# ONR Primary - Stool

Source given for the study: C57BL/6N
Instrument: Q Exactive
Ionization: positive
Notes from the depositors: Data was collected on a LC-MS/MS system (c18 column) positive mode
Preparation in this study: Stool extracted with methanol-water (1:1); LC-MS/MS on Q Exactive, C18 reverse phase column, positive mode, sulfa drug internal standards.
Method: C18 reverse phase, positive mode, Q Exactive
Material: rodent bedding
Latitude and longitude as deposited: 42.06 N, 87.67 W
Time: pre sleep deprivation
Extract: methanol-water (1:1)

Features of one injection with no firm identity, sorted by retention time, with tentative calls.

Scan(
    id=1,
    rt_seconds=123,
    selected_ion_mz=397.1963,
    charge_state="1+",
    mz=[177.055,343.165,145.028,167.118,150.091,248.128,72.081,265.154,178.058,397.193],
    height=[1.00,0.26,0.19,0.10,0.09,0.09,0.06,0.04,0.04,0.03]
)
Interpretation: Neutral losses: 3 H2O to 343.165. C19H29N2O7+; most likely C19H28N2O7 as [M+H]+. No structure assigned. Estimated probability 0.80.

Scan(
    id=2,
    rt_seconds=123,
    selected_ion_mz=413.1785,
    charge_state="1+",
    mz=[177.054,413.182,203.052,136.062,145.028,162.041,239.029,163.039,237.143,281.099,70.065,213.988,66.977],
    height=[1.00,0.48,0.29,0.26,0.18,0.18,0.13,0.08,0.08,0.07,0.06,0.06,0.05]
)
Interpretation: Best ion formula, uncertain: C18H30NaO9+. A better scan would help confirm this. Estimated probability 0.78.

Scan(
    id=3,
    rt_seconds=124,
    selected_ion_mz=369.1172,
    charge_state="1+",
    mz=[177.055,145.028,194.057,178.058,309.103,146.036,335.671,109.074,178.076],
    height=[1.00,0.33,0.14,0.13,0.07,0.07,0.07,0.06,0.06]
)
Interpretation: [M+H]+ of C17H20O9; probably 4-Feruloylquinic acid, COc1cc(C=CC(=O)OC2C(O)CC(O)(C(=O)O)CC2O)ccc1O or a near isomer. Estimated probability 0.73.
Ranked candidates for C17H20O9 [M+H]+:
  0.30 3-O-Feruloylquinic acid, COc1cc(C=CC(=O)OC2CC(O)(C(=O)O)CC(O)C2O)ccc1O
  0.16 4-Feruloylquinic acid, COc1cc(C=CC(=O)OC2C(O)CC(O)(C(=O)O)CC2O)ccc1O
  0.05 Methyl chlorogenate, COC(=O)C1(O)CC(O)C(O)C(OC(=O)C=Cc2ccc(O)c(O)c2)C1
  0.49 not listed

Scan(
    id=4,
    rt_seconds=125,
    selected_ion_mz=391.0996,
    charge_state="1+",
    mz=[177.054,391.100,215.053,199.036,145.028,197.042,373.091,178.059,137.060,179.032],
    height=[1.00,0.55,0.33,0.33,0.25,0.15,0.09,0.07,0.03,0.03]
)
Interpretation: Likely 3-O-Feruloylquinic acid, COc1cc(C=CC(=O)OC2CC(O)(C(=O)O)CC(O)C2O)ccc1O (C17H20O9, [M+Na]+). Likely class: Organooxygen compounds. Estimated probability 0.71.
Ranked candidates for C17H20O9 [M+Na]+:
  0.71 3-O-Feruloylquinic acid, COc1cc(C=CC(=O)OC2CC(O)(C(=O)O)CC(O)C2O)ccc1O
  0.09 4-Feruloylquinic acid, COc1cc(C=CC(=O)OC2C(O)CC(O)(C(=O)O)CC2O)ccc1O
  0.20 not listed

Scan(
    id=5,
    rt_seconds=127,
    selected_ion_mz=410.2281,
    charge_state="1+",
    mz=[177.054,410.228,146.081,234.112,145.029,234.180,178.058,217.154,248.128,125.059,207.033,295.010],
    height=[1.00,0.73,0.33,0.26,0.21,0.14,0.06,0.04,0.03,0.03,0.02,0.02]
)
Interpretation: C20H32N3O6+; most likely C20H31N3O6 as [M+H]+. No structure assigned. Estimated probability 0.89.
Ranked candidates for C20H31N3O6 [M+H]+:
  0.13 COc1cc(C=CC(=O)NCCCCNCCCNC(=O)C(O)CO)ccc1O (in silico)
  0.04 COc1cc(C=CC(=O)NCCCCNCC(O)CNC(=O)C(C)O)ccc1O (in silico)
  0.83 not listed

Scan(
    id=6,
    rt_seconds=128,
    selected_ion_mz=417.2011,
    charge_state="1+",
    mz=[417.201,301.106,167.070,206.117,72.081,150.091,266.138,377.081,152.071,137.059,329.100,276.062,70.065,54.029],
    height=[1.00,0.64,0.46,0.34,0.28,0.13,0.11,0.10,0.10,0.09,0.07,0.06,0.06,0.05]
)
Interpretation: By mass alone: 152.071 C8H10NO2+, 150.091 C9H12NO+, 72.081 C4H10N+. Tentative formulas, best first: C22H29N2O6+ (85% of fragment height). If right, neutral C22H28N2O6, [M+H]+.

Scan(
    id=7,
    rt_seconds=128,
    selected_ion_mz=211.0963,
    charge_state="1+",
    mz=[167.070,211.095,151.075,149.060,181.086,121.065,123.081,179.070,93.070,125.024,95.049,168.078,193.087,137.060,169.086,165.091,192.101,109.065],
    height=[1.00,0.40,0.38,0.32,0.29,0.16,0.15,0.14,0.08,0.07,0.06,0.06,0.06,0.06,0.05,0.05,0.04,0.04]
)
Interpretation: Neutral losses: CH2O to 181.086, CH4O to 179.070, C2H4O2 to 151.075. Ion formula C11H15O4+; adduct and structure open. A better scan would help confirm this. Estimated probability 0.98.

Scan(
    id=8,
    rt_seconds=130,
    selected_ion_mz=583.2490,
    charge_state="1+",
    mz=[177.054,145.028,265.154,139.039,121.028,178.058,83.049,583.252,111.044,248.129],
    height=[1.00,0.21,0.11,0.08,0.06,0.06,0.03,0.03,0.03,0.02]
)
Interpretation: By mass alone: 139.039 C7H7O3+. Tentative formulas, best first: C27H39N2O12+ (81% of fragment height).

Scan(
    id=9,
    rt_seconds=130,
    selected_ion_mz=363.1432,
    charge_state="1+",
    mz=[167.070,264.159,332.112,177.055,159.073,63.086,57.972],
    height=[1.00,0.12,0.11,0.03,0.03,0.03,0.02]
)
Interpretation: Best ion formula, uncertain: C19H23O7+. Estimated probability 0.71.

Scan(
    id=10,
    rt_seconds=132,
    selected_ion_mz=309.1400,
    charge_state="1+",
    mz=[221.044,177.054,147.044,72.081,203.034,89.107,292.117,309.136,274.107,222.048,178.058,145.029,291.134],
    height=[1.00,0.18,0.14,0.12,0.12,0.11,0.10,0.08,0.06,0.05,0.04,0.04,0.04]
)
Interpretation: By mass alone: 89.107 C4H13N2+, 72.081 C4H10N+.

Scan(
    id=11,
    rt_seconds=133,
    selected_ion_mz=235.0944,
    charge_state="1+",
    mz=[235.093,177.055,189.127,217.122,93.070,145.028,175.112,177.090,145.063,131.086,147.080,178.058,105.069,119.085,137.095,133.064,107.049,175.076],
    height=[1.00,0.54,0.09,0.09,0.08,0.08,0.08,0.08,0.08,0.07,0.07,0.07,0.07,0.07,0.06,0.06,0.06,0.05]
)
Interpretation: By mass alone: 119.085 C9H11+, 105.069 C8H9+, 93.070 C7H9+.

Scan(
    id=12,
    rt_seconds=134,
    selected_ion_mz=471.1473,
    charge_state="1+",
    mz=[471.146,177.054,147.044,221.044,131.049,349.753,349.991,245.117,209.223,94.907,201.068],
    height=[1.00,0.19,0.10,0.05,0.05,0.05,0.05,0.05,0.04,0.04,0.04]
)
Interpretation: Tentative formulas, best first: C19H28NaO12+ (66% of fragment height); C25H29O5P2+ (66% of fragment height). If right, neutral C19H28O12, [M+Na]+.

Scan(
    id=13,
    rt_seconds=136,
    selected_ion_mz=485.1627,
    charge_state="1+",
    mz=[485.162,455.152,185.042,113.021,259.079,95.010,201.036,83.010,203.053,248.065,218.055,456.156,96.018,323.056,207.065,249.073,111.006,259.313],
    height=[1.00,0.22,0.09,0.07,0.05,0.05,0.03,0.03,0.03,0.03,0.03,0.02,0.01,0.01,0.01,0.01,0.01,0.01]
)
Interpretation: Neutral losses: CH2O to 455.152. Best ion formula, uncertain: C20H30NaO12+. Estimated probability 0.84.

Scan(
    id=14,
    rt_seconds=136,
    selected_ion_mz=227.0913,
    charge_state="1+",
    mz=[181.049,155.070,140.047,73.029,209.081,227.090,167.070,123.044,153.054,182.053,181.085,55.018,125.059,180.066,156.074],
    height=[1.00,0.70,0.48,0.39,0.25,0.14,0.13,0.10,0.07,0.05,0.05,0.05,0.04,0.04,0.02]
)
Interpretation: Neutral losses: H2O to 209.081, C2H6O to 181.049, C2H4O2 to 167.070. Likely COc1cc(C(=O)CCO)cc(OC)c1O (C11H14O5, [M+H]+). Likely class: Organooxygen compounds. Estimated probability 0.73.
Ranked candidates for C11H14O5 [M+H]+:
  0.73 COc1cc(C(=O)CCO)cc(OC)c1O
  0.27 not listed

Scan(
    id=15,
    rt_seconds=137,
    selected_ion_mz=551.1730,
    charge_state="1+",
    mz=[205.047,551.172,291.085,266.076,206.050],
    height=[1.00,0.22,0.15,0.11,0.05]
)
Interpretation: Best ion formula, uncertain: C24H32NaO13+. Estimated probability 0.74.
Ranked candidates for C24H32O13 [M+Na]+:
  0.10 COc1ccc(C(=O)OC2(C)CC(O)C3COC=C(OC4OC(CO)C(O)C(O)C4O)C32O)cc1OC
  0.06 COc1ccc(C(=O)OC2(C)CC(O)C3(O)C=COC(OC4OC(CO)C(O)C(O)C4O)C23)cc1OC
  0.84 not listed

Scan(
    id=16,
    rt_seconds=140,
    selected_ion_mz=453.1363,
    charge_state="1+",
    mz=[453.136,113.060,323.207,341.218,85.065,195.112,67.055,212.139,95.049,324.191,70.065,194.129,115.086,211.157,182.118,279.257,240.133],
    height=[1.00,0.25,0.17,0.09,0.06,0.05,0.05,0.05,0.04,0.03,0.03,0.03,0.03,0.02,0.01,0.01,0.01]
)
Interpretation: By mass alone: 113.060 C6H9O2+, 85.065 C5H9O+, 67.055 C5H7+.

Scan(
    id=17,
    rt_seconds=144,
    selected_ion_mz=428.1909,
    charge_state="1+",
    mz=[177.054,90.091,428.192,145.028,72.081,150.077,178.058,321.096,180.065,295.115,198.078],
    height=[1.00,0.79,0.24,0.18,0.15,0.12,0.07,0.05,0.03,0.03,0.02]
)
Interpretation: By mass alone: 150.077 C6H8N5+, 90.091 C4H12NO+, 72.081 C4H10N+.

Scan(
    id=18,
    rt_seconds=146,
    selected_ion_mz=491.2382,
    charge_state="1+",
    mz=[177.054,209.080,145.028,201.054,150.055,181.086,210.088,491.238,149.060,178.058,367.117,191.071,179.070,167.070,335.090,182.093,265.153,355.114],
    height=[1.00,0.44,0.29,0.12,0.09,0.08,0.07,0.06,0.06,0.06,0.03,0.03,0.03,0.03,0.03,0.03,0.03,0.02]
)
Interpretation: Tentative formulas, best first: C25H35N2O8+ (84% of fragment height).

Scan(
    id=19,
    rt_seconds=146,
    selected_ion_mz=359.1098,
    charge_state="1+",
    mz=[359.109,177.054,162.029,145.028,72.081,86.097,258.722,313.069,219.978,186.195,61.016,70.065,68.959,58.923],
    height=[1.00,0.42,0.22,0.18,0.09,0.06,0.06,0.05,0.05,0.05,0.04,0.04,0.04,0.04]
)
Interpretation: Neutral losses: C2H6O to 313.069. By mass alone: 86.097 C5H12N+, 72.081 C4H10N+, 70.065 C4H8N+.

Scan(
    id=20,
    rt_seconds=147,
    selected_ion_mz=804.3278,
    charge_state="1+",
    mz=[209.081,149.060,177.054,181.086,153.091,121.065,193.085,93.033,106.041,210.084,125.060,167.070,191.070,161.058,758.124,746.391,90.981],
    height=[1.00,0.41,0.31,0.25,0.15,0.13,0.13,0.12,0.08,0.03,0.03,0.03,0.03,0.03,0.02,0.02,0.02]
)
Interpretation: By mass alone: 121.065 C8H9O+, 93.033 C6H5O+.

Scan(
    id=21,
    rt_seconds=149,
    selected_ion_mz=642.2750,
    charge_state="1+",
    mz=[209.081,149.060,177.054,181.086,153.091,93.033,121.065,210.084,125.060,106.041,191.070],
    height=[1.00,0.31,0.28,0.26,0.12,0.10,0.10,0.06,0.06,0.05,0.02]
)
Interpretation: C30H44NO14+; most likely C30H40O14 as [M+NH4]+. No structure assigned. Estimated probability 0.89.

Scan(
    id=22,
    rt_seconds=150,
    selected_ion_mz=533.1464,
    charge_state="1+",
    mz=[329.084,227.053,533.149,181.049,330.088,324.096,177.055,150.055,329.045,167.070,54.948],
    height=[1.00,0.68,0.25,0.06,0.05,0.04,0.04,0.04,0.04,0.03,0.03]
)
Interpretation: C20H30NaO15+; most likely C20H30O15 as [M+Na]+. No structure assigned. Likely class: Carboxylic acids and derivatives. Estimated probability 0.73.
Ranked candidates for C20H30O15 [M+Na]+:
  0.06 CC(=O)OCC1OC(OC2(COC(C)=O)OC(CO)C(O)C2O)C(OC(C)=O)C(O)C1OC(C)=O
  0.05 CC(=O)OCC1OC(OC2(COC(C)=O)OC(CO)C(O)C2O)C(OC(C)=O)C(OC(C)=O)C1O
  0.89 not listed

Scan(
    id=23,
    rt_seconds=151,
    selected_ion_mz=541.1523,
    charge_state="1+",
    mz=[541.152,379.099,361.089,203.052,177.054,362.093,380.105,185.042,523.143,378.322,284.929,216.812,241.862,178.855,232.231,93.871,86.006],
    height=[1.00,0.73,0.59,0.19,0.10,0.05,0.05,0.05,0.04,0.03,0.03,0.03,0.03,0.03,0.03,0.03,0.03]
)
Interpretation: Neutral losses: C6H10O5 to 379.099, C6H12O6 to 361.089. [M+Na]+ of C22H30O14; probably Sibiricose A5, COc1cc(C=CC(=O)OC2C(O)C(CO)OC2(CO)OC2OC(CO)C(O)C(O)C2O)ccc1O or a near isomer. Likely class: Cinnamic acids and derivatives. Estimated probability 0.85.
Ranked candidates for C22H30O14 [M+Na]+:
  0.07 Sibiricose A5, COc1cc(C=CC(=O)OC2C(O)C(CO)OC2(CO)OC2OC(CO)C(O)C(O)C2O)ccc1O
  0.04 COc1cc(C=CC(=O)OCC2OC(CO)(OC3OC(CO)C(O)C(O)C3O)C(O)C2O)ccc1O
  0.89 not listed

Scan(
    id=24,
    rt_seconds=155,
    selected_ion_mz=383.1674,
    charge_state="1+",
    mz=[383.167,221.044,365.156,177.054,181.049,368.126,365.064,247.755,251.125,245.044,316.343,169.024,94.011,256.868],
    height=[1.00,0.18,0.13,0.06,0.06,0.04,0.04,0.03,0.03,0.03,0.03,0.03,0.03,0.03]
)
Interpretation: Neutral losses: H2O to 365.156, C5H8O4 to 251.125. By mass alone: 169.024 C6H5N2O4+. Tentative formulas, best first: C15H23N6O6+ (63% of fragment height).

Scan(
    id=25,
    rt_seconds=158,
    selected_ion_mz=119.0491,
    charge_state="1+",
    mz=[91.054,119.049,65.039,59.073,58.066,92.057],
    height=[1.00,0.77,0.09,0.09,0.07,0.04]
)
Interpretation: Neutral losses: CO to 91.054. Ion formula C8H7O+; adduct and structure open. Estimated probability 1.00.
Ranked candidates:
  0.30 Phenylacetic acid, O=C(O)Cc1ccccc1 as [M+H-H2O]+
  0.04 4-ethenylidenecyclohexa-2,5-dien-1-one, C=C=C1C=CC(=O)C=C1 as [M+H]+
  0.66 not listed
